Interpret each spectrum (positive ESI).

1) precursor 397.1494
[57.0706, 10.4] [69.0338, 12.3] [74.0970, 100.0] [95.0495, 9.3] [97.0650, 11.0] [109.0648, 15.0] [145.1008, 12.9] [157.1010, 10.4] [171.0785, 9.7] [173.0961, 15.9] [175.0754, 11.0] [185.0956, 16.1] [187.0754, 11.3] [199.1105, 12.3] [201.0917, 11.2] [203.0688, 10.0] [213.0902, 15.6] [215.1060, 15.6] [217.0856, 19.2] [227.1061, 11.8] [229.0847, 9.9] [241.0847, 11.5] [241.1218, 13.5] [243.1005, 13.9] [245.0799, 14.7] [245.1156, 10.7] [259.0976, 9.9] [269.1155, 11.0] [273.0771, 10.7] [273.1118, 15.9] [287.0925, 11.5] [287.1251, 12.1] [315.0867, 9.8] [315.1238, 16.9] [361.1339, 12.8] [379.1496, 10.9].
The ion is C19H25O9+. This scan alone may not settle the call. Retention 180 s.

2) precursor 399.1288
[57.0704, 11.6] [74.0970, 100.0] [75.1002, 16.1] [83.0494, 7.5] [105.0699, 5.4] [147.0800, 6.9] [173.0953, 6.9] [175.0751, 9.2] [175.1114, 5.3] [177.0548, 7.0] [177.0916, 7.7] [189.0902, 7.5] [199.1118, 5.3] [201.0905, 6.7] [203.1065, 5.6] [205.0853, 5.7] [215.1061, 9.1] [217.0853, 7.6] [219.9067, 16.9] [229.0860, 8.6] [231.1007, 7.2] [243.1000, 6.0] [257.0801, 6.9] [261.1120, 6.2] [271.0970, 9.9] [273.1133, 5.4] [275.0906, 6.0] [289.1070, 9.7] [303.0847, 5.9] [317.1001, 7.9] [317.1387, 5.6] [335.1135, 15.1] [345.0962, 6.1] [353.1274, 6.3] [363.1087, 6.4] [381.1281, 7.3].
The ion is C18H23O10+. This scan alone may not settle the call. Much of the strong signal is not assigned to this ion. Retention 174 s.

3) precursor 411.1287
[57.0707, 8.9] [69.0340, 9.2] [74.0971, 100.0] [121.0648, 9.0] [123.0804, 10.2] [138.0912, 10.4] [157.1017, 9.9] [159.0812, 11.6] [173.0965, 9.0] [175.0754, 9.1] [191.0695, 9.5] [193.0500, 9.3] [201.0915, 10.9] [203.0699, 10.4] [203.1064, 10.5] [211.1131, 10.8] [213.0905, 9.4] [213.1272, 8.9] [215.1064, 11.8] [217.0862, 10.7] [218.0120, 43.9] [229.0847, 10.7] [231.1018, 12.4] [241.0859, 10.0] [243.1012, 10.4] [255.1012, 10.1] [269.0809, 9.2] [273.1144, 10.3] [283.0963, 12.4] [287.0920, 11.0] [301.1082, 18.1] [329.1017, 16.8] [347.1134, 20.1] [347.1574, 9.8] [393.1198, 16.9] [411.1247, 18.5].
Tentative composition C19H23O10+. Retention 178 s.

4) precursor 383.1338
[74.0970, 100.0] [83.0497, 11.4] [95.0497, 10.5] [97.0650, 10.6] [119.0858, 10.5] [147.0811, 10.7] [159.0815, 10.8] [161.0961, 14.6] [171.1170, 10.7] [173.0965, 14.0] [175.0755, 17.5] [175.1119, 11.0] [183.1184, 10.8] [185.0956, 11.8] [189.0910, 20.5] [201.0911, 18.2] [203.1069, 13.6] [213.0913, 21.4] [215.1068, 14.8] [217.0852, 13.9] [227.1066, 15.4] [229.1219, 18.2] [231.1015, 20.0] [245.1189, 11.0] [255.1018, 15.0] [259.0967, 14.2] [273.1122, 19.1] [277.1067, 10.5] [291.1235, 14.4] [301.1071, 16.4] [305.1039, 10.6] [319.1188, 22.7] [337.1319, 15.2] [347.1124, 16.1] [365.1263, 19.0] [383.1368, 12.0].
Ion C18H23O9+, likely [M+H]+ of C18H22O9; structure open. Retention 194 s.
Peak formulas, by exact mass: 83.0497 = C5H7O+ | 95.0497 = C6H7O+ | 97.0650 = C6H9O+ | 119.0858 = C9H11+ | 147.0811 = C10H11O+ | 159.0815 = C11H11O+ | 161.0961 = C11H13O+ | 171.1170 = C13H15+ | 173.0965 = C12H13O+ | 175.0755 = C11H11O2+ | 175.1119 = C12H15O+ | 183.1184 = C14H15+ | 189.0910 = C12H13O2+ (loss of C6H10O7) | 201.0911 = C13H13O2+ (loss of C5H10O7) | 203.1069 = C13H15O2+ (loss of C5H8O7) | 213.0913 = C14H13O2+ (loss of C4H10O7) | 215.1068 = C14H15O2+ (loss of C4H8O7) | 227.1066 = C15H15O2+ (loss of C3H8O7) | 231.1015 = C14H15O3+ (loss of C4H8O6) | 245.1189 = C15H17O3+ (loss of C3H6O6) | 255.1018 = C16H15O3+ (loss of C2H8O6) | 259.0967 = C15H15O4+ (loss of C3H8O5) | 273.1122 = C16H17O4+ (loss of C2H6O5) | 291.1235 = C16H19O5+ (loss of C2H4O4) | 301.1071 = C17H17O5+ (loss of CH6O4) | 305.1039 = C16H17O6+ (loss of C2H6O3) | 319.1188 = C17H19O6+ (loss of CH2O2 + H2O) | 383.1368 = precursor

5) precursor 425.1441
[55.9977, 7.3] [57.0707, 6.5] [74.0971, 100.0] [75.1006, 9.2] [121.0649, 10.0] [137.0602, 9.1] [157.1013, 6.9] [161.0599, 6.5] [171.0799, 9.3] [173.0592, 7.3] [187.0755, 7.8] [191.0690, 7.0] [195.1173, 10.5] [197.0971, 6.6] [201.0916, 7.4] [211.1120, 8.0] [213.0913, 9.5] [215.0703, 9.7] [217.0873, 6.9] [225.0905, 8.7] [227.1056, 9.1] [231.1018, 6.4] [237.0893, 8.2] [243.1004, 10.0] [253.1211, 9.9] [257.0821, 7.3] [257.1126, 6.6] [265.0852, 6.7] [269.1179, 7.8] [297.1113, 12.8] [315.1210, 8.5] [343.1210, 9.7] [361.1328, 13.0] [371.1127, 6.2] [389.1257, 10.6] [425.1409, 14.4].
Tentative composition C20H25O10+. This scan alone may not settle the call. Much of the strong signal is not assigned to this ion. Retention 183 s.

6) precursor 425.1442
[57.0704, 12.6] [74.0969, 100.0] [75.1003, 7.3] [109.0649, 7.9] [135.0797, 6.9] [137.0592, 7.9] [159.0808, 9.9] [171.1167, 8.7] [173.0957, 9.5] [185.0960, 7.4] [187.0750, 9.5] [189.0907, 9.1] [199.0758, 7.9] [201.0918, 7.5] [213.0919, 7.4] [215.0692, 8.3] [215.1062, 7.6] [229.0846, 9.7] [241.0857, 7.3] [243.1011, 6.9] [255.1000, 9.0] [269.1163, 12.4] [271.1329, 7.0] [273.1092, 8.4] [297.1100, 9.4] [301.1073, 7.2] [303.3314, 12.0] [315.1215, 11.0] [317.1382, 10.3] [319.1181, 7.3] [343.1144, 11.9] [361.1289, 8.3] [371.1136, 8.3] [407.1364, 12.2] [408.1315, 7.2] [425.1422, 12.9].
Tentative composition C20H25O10+. This scan alone may not settle the call. Much of the strong signal is not assigned to this ion. Retention 192 s.

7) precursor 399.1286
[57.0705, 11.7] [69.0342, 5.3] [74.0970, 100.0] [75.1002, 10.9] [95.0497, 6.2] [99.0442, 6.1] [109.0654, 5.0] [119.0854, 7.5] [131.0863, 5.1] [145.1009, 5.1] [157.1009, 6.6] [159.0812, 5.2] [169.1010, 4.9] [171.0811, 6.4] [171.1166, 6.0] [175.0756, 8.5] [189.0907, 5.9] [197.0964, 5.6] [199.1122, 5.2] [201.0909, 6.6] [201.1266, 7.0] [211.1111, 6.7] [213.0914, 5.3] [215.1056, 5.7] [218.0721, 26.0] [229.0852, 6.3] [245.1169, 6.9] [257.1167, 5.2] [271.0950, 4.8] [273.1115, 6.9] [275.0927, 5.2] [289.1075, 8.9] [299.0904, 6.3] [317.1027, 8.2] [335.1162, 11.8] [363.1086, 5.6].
Tentative composition C18H23O10+. This scan alone may not settle the call. Much of the strong signal is not assigned to this ion. Retention 195 s.

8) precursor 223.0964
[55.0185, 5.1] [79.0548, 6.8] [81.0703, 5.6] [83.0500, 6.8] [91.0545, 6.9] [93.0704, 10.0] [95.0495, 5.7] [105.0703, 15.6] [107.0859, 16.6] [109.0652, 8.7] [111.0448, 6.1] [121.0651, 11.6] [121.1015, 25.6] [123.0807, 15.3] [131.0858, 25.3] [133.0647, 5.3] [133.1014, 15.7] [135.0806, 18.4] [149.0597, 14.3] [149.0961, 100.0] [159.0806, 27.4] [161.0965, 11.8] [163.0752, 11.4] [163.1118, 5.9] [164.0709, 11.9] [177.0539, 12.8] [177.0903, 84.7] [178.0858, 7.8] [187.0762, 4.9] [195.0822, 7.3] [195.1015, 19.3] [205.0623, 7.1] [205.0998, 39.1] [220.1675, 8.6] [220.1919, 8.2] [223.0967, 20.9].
Ion C12H15O4+, likely [M+H]+ of C12H14O4; structure open. Retention 171 s.
Peak formulas, by exact mass: 55.0185 = C3H3O+ (loss of C9H12O3) | 79.0548 = C6H7+ (loss of C6H8O4) | 81.0703 = C6H9+ (loss of C6H6O4) | 83.0500 = C5H7O+ (loss of C7H8O3) | 91.0545 = C7H7+ (loss of C5H8O4) | 93.0704 = C7H9+ (loss of C5H6O4) | 95.0495 = C6H7O+ (loss of C6H8O3) | 105.0703 = C8H9+ (loss of C4H6O4) | 107.0859 = C8H11+ (loss of C4H4O4) | 109.0652 = C7H9O+ (loss of C5H6O3) | 111.0448 = C6H7O2+ (loss of C6H8O2) | 121.0651 = C8H9O+ (loss of C4H6O3) | 121.1015 = C9H13+ (loss of C3H2O4) | 123.0807 = C8H11O+ (loss of C4H4O3) | 131.0858 = C10H11+ (loss of C2H4O4) | 133.0647 = C9H9O+ (loss of C3H6O3) | 133.1014 = C10H13+ (loss of C2H2O4) | 135.0806 = C9H11O+ (loss of C3H4O3) | 149.0597 = C9H9O2+ (loss of C3H6O2) | 149.0961 = C10H13O+ (loss of C2H2O3) | 159.0806 = C11H11O+ (loss of CH2O2 + H2O) | 161.0965 = C11H13O+ (loss of CH2O3) | 163.0752 = C10H11O2+ (loss of C2H4O2) | 187.0762 = C12H11O2+ (loss of 2 H2O) | 195.1015 = C11H15O3+ (loss of CO) | 223.0967 = precursor

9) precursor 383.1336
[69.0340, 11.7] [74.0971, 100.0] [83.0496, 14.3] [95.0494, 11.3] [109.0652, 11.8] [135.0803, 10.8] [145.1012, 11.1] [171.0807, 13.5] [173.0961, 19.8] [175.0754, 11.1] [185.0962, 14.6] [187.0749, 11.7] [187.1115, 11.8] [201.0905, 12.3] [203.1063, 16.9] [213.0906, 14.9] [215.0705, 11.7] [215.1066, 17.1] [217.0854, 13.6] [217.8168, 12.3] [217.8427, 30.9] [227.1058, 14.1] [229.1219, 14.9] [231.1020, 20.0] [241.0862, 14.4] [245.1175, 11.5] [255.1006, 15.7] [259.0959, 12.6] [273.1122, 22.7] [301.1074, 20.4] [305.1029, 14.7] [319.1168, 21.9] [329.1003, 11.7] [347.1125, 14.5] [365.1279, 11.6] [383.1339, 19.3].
Ion C18H23O9+, likely [M+H]+ of C18H22O9; structure open. Retention 188 s.

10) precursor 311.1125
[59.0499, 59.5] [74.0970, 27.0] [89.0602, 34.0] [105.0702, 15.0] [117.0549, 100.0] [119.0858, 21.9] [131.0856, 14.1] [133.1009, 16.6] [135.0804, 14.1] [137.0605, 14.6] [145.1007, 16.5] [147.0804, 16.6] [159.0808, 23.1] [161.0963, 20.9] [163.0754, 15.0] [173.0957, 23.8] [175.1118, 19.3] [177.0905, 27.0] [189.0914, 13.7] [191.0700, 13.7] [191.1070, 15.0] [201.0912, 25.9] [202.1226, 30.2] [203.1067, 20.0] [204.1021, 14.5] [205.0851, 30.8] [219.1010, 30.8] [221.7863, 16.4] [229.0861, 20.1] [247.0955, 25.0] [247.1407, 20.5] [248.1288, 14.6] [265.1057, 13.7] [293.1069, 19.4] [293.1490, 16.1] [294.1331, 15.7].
Ion C15H19O7+, likely [M+H]+ of C15H18O7; structure open. Retention 178 s.
Peak formulas, by exact mass: 59.0499 = C3H7O+ | 89.0602 = C4H9O2+ | 105.0702 = C8H9+ | 117.0549 = C5H9O3+ (loss of C10H10O4) | 119.0858 = C9H11+ (loss of C6H8O7) | 131.0856 = C10H11+ (loss of C5H8O7) | 133.1009 = C10H13+ (loss of C5H6O7) | 135.0804 = C9H11O+ (loss of C6H8O6) | 137.0605 = C8H9O2+ (loss of C7H10O5) | 145.1007 = C11H13+ (loss of C4H6O7) | 147.0804 = C10H11O+ (loss of C5H8O6) | 159.0808 = C11H11O+ (loss of C4H8O6) | 161.0963 = C11H13O+ (loss of C4H6O6) | 163.0754 = C10H11O2+ (loss of C5H8O5) | 175.1118 = C12H15O+ (loss of C3H4O6) | 189.0914 = C12H13O2+ (loss of C3H6O5) | 191.0700 = C11H11O3+ (loss of C4H8O4) | 191.1070 = C12H15O2+ (loss of C3H4O5) | 201.0912 = C13H13O2+ (loss of C2H6O5) | 203.1067 = C13H15O2+ (loss of C2H4O5) | 229.0861 = C14H13O3+ (loss of CH6O4)

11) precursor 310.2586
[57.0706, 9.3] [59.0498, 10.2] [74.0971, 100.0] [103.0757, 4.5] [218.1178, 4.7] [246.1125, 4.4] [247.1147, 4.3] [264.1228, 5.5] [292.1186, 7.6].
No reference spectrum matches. Formula: undetermined. Low-mass fragments fit 74.0971 C4H12N+, 59.0498 C3H7O+. Retention 188 s.

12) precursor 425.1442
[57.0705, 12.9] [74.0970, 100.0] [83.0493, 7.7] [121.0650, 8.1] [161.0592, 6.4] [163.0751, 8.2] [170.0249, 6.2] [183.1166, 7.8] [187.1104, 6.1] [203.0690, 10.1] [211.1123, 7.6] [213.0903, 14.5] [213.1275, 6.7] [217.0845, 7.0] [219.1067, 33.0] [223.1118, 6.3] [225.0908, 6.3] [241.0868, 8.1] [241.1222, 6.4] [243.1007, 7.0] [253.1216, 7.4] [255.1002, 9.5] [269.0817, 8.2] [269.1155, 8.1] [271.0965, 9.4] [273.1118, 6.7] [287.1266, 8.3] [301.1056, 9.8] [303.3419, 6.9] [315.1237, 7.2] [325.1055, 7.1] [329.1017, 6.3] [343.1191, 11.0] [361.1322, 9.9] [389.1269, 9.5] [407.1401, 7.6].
Tentative composition C20H25O10+. This scan alone may not settle the call. Much of the strong signal is not assigned to this ion. Retention 176 s.

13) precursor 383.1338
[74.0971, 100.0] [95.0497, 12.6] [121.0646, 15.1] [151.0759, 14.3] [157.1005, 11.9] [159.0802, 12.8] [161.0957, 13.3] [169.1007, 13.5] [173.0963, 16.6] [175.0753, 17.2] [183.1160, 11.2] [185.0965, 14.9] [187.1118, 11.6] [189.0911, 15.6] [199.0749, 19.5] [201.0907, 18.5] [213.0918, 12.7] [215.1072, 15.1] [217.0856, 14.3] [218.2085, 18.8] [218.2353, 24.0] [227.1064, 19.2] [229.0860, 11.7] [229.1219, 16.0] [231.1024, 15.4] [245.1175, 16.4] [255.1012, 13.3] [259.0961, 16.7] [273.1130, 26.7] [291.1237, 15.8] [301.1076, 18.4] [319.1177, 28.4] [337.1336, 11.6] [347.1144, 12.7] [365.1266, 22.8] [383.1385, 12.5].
Ion C18H23O9+, likely [M+H]+ of C18H22O9; structure open. Retention 175 s.

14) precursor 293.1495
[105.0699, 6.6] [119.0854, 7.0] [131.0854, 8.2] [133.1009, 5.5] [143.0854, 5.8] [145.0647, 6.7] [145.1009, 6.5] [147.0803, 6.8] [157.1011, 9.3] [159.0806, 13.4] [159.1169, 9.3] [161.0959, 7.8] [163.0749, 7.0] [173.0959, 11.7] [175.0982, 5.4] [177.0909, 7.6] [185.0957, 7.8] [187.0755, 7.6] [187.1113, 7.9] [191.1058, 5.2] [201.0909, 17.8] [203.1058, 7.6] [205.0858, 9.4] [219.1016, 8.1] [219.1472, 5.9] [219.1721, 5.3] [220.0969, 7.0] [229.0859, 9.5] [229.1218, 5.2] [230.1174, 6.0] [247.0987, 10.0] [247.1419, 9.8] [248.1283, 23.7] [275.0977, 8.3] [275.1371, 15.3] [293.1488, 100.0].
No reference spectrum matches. Formula: undetermined. Losses from the precursor: CH3NO to 248.1283. Low-mass fragments fit 159.1169 C12H15+, 159.0806 C11H11O+, 105.0699 C8H9+. Retention 174 s.

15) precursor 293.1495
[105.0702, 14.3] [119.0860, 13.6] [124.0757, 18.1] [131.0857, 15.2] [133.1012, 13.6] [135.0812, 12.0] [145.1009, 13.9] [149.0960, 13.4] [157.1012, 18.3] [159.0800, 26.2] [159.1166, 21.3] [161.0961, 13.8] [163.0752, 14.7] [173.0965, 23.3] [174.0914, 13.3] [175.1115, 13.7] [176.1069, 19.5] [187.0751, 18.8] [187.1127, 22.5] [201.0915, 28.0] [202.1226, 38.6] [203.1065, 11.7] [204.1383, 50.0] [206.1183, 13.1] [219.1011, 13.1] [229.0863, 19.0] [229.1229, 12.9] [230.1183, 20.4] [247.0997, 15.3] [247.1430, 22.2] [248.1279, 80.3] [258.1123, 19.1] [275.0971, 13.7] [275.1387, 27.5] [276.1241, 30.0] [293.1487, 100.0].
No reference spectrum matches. Formula: undetermined. Losses from the precursor: NH3 to 276.1241, H2O to 275.1387, H2O + NH3 to 258.1123, CH3NO to 248.1279. Low-mass fragments fit 135.0812 C9H11O+, 133.1012 C10H13+, 131.0857 C10H11+, 124.0757 C7H10NO+, 119.0860 C9H11+, 105.0702 C8H9+. Retention 184 s.

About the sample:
Source given for the study: environmental samples
MS platform: Q Exactive
Sample metadata: material: seawater dissolved organic matter (PPL extract); setting: CTD cast seawater; method: LC-MS/MS positive mode, Q Exactive
Title: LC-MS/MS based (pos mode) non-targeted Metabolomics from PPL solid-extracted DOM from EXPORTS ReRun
Tags: dom, EXPORTS, Marine Metabolomics
